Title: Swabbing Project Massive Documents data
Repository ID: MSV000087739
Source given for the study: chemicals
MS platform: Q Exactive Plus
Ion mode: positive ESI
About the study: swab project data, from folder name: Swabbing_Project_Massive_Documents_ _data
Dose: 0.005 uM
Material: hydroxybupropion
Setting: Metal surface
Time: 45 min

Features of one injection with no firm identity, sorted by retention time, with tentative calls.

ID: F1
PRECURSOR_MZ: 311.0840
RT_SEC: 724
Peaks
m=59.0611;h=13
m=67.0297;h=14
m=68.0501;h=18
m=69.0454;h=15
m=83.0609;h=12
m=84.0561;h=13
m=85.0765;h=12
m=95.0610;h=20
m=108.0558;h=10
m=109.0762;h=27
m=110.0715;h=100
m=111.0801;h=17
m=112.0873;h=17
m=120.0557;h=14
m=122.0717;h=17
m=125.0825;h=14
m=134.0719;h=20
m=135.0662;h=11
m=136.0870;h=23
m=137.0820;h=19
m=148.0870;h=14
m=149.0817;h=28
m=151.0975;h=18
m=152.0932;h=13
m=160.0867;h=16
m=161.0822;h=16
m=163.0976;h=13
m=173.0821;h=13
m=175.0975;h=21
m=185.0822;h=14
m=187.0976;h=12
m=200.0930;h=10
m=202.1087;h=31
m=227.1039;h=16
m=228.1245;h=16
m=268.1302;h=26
Low-mass fragments fit 109.0762 C6H9N2+, 95.0610 C5H7N2+, 85.0765 C4H9N2+, 83.0609 C4H7N2+, 69.0454 C3H5N2+, 68.0501 C4H6N+, 67.0297 C3H3N2+, 59.0611 C2H7N2+. No confident formula. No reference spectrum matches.

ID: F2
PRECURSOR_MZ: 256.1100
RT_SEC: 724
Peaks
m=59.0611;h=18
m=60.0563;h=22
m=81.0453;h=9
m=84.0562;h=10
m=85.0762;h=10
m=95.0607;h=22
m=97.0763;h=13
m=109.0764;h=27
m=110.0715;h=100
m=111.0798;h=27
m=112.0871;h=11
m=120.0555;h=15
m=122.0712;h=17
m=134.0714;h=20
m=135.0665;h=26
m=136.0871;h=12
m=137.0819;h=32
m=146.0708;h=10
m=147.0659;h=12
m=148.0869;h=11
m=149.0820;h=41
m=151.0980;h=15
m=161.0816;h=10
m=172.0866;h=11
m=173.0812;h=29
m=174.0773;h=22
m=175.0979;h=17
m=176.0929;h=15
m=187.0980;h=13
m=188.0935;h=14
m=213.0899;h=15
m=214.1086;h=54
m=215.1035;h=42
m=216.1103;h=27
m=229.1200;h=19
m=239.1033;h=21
Likely inorganic or metal-containing ion. A better scan would help confirm this.

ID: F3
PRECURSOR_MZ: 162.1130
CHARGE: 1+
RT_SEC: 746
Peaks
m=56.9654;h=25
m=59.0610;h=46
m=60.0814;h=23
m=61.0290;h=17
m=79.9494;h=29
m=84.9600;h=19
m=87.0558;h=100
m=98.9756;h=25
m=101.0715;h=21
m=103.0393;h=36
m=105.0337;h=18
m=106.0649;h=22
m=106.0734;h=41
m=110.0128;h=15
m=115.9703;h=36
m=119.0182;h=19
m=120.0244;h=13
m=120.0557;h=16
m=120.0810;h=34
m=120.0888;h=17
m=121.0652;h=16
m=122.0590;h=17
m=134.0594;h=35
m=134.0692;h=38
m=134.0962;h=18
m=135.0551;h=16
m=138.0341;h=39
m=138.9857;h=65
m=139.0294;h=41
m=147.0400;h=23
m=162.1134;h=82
The ion is C7H16NO3+.
